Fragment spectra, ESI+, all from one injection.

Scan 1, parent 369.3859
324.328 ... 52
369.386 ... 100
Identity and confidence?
Ion C23H49N2O+, likely [M+H]+ of C23H48N2O; structure open. A better scan would help confirm this. tR 11.6 min.
Assigned peaks: 324.328 = C21H42NO+ (loss of C2H7N); 369.386 = C23H49N2O+ (precursor)
Candidates for C23H48N2O [M+H]+, with the chance of each: Stearamidopropyl dimethylamine, CCCCCCCCCCCCCCCCCC(=O)NCCCN(C)C (0.44); N-[3-(dimethylamino)propyl]-16-methylheptadecanamide, CC(C)CCCCCCCCCCCCCCC(=O)NCCCN(C)C (0.20); N-[1-(dimethylamino)propan-2-yl]octadecanamide, CCCCCCCCCCCCCCCCCC(=O)NC(C)CN(C)C (0.06); something else (0.30)

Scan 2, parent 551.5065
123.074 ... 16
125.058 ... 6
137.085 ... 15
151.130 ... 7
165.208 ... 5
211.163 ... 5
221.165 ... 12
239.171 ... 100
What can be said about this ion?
Ion formula C35H67O4+; adduct and structure open. A better scan would help confirm this. Some main peaks are unassigned, so the spectrum may be mixed. tR 18.3 min.

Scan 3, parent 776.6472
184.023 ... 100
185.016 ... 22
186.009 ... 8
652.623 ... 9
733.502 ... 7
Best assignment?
Ion formula probably C44H89NO7P+. What was isolated is the M+2 isotope of that ion. tR 23.3 min.

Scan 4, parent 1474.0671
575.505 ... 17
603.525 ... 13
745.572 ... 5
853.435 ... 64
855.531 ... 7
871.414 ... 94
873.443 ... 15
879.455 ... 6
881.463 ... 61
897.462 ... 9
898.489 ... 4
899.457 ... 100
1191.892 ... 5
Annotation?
Ion formula probably C81H152NO17P2+. What was isolated is the M+1 isotope of that ion. tR 25.6 min.

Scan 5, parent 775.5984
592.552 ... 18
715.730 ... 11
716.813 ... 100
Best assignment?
Ion formula probably C42H84N2O8P+. Some main peaks are unassigned, so the spectrum may be mixed. tR 19.6 min.

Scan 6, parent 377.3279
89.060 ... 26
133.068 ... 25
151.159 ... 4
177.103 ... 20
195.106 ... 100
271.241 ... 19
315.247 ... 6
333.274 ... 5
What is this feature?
Ion formula C21H45O5+; adduct and structure open. A better scan would help confirm this. Some main peaks are unassigned, so the spectrum may be mixed. tR 8.7 min.

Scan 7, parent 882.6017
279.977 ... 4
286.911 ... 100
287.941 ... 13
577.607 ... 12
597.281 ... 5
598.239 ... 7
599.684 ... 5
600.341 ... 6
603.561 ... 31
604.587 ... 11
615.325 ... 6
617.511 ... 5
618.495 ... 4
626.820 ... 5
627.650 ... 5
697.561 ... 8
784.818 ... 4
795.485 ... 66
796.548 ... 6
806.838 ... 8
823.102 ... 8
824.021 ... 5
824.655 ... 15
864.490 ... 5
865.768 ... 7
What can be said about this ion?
Ion formula probably C45H87NO13P+. What was isolated is the M+2 isotope of that ion. tR 17.1 min.

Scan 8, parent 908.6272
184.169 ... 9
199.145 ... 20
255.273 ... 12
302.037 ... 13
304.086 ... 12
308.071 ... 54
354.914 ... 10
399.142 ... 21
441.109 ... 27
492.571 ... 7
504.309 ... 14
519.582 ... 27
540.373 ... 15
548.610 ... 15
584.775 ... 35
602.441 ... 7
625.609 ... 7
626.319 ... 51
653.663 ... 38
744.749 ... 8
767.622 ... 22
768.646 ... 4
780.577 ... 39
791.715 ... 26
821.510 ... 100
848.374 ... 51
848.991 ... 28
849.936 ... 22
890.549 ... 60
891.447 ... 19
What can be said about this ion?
Ion formula probably C47H91NO13P+. A better scan would help confirm this. tR 19.4 min.

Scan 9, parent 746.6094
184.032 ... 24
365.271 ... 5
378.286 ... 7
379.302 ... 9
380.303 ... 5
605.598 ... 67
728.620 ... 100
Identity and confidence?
Ion formula probably C42H85NO7P+. Some main peaks are unassigned, so the spectrum may be mixed. tR 23.6 min.

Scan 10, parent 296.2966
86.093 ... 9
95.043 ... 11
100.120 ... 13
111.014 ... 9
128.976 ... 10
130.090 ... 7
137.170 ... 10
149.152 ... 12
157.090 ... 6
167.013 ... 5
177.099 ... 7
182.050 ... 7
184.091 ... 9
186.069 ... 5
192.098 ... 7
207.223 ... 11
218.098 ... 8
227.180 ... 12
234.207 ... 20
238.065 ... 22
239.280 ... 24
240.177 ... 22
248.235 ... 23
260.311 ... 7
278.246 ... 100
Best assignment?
Ion formula probably C19H38NO+. Possibly formed in the source. Some main peaks are unassigned, so the spectrum may be mixed. tR 9.0 min.

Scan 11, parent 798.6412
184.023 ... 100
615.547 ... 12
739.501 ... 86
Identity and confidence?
Ion formula probably C46H89NO7P+. tR 22.5 min.

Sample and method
Organism or sample type: Homo sapiens
Instrument: LTQ Orbitrap Velos
Treatment: viral protein NSP4 plasmid
Material: cells
Time: 48 h
Strain: HEK293T
Title: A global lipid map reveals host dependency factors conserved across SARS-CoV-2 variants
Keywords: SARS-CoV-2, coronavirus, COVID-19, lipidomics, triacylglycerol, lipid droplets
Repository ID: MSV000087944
